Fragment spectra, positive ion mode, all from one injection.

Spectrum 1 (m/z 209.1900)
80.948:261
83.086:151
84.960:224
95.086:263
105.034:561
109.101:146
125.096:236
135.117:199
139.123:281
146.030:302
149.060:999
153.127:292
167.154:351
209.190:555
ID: Composition C14H25O+; not identified further. Retention time: 4.6 min.

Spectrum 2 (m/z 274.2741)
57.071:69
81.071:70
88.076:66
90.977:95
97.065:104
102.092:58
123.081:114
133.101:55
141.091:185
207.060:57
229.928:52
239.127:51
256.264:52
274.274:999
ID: Composition C16H36NO2+; not identified further. Retention time: 4.7 min.

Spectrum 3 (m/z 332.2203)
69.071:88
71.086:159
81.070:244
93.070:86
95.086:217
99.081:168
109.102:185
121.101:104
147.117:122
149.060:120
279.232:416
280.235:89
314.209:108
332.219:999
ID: Tentative composition C18H31NNaO3+. This scan alone may not settle the call. (p = 0.81). Retention time: 4.7 min.

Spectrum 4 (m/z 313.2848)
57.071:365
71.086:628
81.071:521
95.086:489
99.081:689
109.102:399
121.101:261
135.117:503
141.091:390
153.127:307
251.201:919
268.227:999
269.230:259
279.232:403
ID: Tentative composition C18H37N2O2+. This ion alone may not settle the call. (p = 0.79). Retention time: 4.7 min.

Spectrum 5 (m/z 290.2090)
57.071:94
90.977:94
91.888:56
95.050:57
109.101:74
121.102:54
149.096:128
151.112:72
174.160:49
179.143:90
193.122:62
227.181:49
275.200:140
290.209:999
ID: Tentative composition C16H29NNaO2+. This scan alone may not settle the call. Retention time: 4.7 min.

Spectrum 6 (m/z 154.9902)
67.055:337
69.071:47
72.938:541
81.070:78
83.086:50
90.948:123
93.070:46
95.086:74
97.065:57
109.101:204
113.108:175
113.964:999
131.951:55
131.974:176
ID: Likely iron adduct ion: FeC4H7N2O+. (p = 0.94). Retention time: 4.7 min.

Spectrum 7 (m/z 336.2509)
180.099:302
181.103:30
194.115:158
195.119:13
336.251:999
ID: Tentative composition C18H35NNaO3+. This scan alone may not settle the call. (p = 0.73). Retention time: 4.7 min.
Candidates for C18H35NO3 [M+Na]+, with the chance of each: N-palmitoylglycine, CCCCCCCCCCCCCCCC(=O)NCC(=O)O (0.33) | 9-(nonanoylamino)nonanoic Acid, CCCCCCCCC(=O)NCCCCCCCCC(=O)O (0.04) | none of these (0.63)

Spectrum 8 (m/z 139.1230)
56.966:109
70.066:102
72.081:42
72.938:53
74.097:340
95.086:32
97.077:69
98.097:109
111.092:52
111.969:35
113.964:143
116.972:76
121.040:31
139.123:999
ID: Tentative composition C8H15N2+. This spectrum alone may not be enough to confirm it. (p = 0.73). Retention time: 4.8 min.

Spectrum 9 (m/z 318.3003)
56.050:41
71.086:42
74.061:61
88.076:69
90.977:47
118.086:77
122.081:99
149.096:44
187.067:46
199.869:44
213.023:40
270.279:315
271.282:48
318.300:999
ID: Likely formula C18H39NO3 ([M+H]+, ion C18H40NO3+). Retention time: 4.8 min.

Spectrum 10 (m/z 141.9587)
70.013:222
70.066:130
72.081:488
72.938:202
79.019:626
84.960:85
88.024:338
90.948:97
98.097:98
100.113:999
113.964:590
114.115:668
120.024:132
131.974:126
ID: Likely iron adduct ion: FeC3H4NO2+. This scan alone may not settle the call. (p = 0.95). Retention time: 4.8 min.

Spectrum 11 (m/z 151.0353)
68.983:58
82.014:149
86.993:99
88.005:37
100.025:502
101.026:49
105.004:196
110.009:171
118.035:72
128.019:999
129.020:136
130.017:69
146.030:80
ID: Likely magnesium adduct ion: MgC5H7N2O2+. (p = 0.79). Retention time: 4.8 min.

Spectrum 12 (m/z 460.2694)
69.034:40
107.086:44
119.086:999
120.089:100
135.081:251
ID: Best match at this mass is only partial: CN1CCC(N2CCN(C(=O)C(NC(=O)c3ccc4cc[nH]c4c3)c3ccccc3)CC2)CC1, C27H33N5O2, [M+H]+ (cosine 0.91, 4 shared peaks). Ranked ion formulas (unconfirmed): C26H38NO6+, score 0.80. Low-mass fragments fit 135.081 C9H11O+, 119.086 C9H11+. Retention time: 4.8 min.

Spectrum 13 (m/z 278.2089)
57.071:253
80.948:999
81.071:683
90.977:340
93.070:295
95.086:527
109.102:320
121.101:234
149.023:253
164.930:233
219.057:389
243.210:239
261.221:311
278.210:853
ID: Composition C15H29NNaO2+; not identified further. This ion alone may not settle the call. (p = 0.98). Retention time: 4.8 min.

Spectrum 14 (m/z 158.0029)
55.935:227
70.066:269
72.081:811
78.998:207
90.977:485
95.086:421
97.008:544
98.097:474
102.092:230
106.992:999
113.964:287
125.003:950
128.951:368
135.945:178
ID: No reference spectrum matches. Formula: undetermined. Retention time: 4.8 min.

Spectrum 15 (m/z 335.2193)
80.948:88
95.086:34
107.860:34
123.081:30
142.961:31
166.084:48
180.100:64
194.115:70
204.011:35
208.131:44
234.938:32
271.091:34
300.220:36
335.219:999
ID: Composition C18H32NaO4+; not identified further. This scan alone may not settle the call. Retention time: 4.8 min.

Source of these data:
Organism or sample type: Homo sapiens
Instrument: Q Exactive
Study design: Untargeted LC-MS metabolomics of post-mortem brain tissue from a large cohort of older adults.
Material: brain tissue
Title: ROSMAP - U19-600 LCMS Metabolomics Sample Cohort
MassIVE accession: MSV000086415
